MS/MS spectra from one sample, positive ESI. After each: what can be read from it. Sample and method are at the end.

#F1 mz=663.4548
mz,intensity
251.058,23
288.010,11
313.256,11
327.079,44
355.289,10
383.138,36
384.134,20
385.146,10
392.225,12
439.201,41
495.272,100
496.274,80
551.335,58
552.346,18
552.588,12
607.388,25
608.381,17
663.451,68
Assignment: Likely formula C42H63O4P ([M+H]+, ion C42H64O4P+). RT = 11.0 min

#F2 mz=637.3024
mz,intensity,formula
181.070,4,C6H13O6+
407.229,4,
421.231,9,C22H33N2O6+
445.210,4,
446.221,4,C30H28N3O+ (loss of C7H13NO5)
473.237,8,C24H33N4O6+ (loss of C13H8)
476.216,5,C27H30N3O5+ (loss of C10H11NO)
478.233,4,
485.236,5,
486.235,12,C29H32N3O4+ (loss of C8H9NO2)
559.274,41,C33H39N2O6+ (loss of C4H2N2)
560.277,9,
561.273,5,
587.268,4,C36H35N4O4+ (loss of CH6O2)
605.264,4,
619.288,28,C37H39N4O5+ (loss of H2O)
620.298,9,
637.304,100,C37H41N4O6+ precursor
Assignment: Best ion formula, uncertain: C37H41N4O6+. RT = 11.0 min

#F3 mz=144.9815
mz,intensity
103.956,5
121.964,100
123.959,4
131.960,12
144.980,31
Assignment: Reads as inorganic or metal-containing ion. RT = 11.1 min

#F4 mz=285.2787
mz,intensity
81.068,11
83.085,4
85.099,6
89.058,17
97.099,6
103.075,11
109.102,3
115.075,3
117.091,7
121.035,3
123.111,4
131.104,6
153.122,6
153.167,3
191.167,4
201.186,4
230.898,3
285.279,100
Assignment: Ion formula C18H37O2+; adduct and structure open. RT = 11.1 min

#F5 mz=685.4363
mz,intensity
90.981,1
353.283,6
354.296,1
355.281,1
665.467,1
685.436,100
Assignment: Best ion formula, uncertain: C42H63NaO4P+. Another ion of the same compound would help confirm this. RT = 11.1 min

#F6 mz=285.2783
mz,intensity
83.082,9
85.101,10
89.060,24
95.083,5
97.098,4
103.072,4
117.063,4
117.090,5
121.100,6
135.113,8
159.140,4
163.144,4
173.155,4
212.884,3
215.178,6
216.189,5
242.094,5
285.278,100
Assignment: A weak lead: FA 18:0, C18H36O2, [M+H]+. RT = 11.1 min

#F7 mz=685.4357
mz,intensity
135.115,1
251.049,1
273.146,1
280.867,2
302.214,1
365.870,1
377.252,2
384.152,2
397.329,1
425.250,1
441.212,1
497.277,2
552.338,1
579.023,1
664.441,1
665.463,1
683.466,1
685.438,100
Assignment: Ion formula C42H63NaO4P+; adduct and structure open. Another ion of the same compound would help confirm this. RT = 11.2 min

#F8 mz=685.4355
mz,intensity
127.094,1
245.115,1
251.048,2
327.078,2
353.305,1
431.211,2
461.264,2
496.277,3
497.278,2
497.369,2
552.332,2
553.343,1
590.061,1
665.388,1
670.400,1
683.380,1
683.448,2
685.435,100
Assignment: Ion formula C42H63NaO4P+; adduct and structure open. Another ion of the same compound would help confirm this. RT = 11.2 min

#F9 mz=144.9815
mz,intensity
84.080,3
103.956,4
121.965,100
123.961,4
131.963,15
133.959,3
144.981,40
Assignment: Reads as inorganic or metal-containing ion. RT = 11.0 min

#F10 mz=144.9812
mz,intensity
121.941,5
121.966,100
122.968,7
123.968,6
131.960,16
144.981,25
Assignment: Reads as inorganic or metal-containing ion. RT = 11.0 min

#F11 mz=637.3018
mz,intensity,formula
407.225,6,
422.261,6,
433.246,6,
443.218,5,
444.234,7,
458.246,5,
459.221,7,C23H31N4O6+ (loss of C14H10)
461.201,7,C34H25N2+ (loss of C3H16N2O6)
475.235,5,
485.225,7,C33H29N2O2+ (loss of C4H12N2O4)
503.243,6,
559.269,19,C35H35N4O3+ (loss of C2H6O3)
559.320,5,
560.268,9,
588.263,5,
619.294,17,C37H39N4O5+ (loss of H2O)
620.303,10,
637.303,100,C37H41N4O6+ precursor
Assignment: Best ion formula, uncertain: C37H41N4O6+. A better scan would help confirm this. RT = 11.0 min

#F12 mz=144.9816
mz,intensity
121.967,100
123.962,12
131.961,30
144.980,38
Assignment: Reads as inorganic or metal-containing ion. RT = 11.1 min

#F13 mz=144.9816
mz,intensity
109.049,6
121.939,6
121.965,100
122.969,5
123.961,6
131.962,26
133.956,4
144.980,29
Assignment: Reads as inorganic or metal-containing ion. RT = 11.0 min

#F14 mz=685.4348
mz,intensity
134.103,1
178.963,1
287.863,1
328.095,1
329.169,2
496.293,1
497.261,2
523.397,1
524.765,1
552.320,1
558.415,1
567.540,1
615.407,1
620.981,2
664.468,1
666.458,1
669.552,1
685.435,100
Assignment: Ion formula C42H63NaO4P+; adduct and structure open. Another ion of the same compound would help confirm this. RT = 11.2 min

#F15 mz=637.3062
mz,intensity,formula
335.184,5,
407.223,6,
444.366,6,
457.172,4,C27H25N2O5+ (loss of C10H16N2O)
458.220,4,C31H28N3O+ (loss of C6H13NO5)
473.233,4,
475.209,8,
476.217,5,
503.243,4,
504.249,7,
559.271,19,C35H35N4O3+ (loss of C2H6O3)
560.266,6,
578.291,9,
587.268,9,C36H35N4O4+ (loss of CH6O2)
591.317,7,
619.290,11,C37H39N4O5+ (loss of H2O)
620.292,4,
637.301,100,C37H41N4O6+ precursor
Assignment: Best ion formula, uncertain: C37H41N4O6+. A better scan would help confirm this. RT = 11.0 min

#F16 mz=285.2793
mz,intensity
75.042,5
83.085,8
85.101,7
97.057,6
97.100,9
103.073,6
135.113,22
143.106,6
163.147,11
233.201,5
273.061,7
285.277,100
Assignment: Likely formula C18H36O2 ([M+H]+, ion C18H37O2+). RT = 11.1 min

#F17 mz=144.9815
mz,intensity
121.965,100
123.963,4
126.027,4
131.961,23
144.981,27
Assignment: Reads as inorganic or metal-containing ion. RT = 11.0 min

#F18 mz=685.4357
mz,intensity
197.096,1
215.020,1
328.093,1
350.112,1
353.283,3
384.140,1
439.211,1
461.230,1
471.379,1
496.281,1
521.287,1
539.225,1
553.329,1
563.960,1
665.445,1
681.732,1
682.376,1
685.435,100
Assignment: Best ion formula, uncertain: C42H63NaO4P+. Another ion of the same compound would help confirm this. RT = 11.2 min

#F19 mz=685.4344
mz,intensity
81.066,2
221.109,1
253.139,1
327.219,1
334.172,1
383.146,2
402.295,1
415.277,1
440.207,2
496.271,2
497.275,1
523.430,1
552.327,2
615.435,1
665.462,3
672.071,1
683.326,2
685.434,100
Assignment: Ion formula C42H63NaO4P+; adduct and structure open. Another ion of the same compound would help confirm this. RT = 11.1 min

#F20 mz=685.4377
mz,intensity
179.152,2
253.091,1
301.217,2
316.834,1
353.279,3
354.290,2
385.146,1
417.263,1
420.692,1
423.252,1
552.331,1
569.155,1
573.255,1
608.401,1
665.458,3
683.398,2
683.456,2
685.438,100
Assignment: Best ion formula, uncertain: C42H63NaO4P+. Another ion of the same compound would help confirm this. RT = 11.0 min

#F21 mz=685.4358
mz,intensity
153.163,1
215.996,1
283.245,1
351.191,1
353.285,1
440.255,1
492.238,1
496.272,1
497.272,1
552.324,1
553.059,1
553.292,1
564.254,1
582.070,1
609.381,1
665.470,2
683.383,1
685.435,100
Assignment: Ion formula C42H63NaO4P+; adduct and structure open. Another ion of the same compound would help confirm this. RT = 11.2 min

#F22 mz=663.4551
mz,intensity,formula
201.052,9,
251.035,9,
327.077,37,
330.253,10,
383.141,57,C22H24O4P+
384.142,9,
439.204,47,C26H32O4P+
495.268,100,C30H40O4P+ (loss of C12H24)
496.273,24,
497.274,11,
551.323,38,C34H48O4P+ (loss of C8H16)
552.326,24,
603.435,9,
607.381,15,
607.403,16,
608.404,9,
660.294,11,
663.457,78,C42H64O4P+ precursor
Assignment: Likely Tris(2,4-di-tert-butylphenyl)phosphate, CC(C)(C)c1ccc(OP(=O)(Oc2ccc(C(C)(C)C)cc2C(C)(C)C)Oc2ccc(C(C)(C)C)cc2C(C)(C)C)c(C(C)(C)C)c1 (C42H63O4P, [M+H]+). RT = 11.0 min.
Ranked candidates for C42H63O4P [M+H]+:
  Tris(2,4-di-tert-butylphenyl)phosphate, CC(C)(C)c1ccc(OP(=O)(Oc2ccc(C(C)(C)C)cc2C(C)(C)C)Oc2ccc(C(C)(C)C)cc2C(C)(C)C)c(C(C)(C)C)c1 (0.79)
  none of these (0.21)

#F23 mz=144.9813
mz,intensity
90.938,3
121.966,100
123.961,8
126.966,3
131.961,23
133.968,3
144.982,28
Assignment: Reads as inorganic or metal-containing ion. RT = 11.0 min

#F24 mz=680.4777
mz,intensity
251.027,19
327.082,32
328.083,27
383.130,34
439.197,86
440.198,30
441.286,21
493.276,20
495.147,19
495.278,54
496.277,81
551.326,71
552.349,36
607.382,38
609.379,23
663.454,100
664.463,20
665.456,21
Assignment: Best ion formula, uncertain: C42H67NO4P+. RT = 11.1 min

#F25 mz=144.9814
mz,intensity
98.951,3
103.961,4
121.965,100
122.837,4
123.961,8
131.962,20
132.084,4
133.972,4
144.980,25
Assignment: Reads as inorganic or metal-containing ion. RT = 11.1 min

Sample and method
Species: Citrus sinensis
Mass spectrometer: maXis 4G
Study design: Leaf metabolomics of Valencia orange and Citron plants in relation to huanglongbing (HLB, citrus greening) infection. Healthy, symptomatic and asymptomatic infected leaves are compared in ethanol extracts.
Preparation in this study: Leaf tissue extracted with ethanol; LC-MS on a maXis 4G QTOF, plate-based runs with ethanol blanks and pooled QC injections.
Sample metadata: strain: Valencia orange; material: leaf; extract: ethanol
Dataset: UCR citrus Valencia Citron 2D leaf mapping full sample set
